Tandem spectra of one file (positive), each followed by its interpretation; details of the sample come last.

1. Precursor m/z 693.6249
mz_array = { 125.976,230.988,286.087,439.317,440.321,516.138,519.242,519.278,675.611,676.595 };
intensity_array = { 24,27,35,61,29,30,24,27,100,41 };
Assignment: Precursor loses NH3 to 676.595, H2O to 675.611. No confident formula. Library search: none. RT = 6.3 min

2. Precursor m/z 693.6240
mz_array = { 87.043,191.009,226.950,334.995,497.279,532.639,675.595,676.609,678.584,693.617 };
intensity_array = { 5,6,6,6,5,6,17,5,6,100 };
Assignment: Ion formula probably C44H82N2NaO2+. This ion alone may not settle the call. RT = 5.6 min

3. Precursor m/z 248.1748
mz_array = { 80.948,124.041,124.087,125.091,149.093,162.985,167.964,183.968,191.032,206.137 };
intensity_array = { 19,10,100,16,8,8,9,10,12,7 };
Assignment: Tentative formulas, best first: C14H22N3O+ 0.08. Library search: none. RT = 7.0 min

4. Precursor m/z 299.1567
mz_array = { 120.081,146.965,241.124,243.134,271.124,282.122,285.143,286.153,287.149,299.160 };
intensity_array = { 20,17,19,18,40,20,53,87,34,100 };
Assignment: Precursor loses C2H4 to 271.124. Low-mass fragments fit 120.081 C8H10N+. No confident formula. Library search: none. RT = 2.7 min

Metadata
Organism: Homo sapiens
Instrument: maXis
Run type: standard
Title: DrugMetabolism
Tags: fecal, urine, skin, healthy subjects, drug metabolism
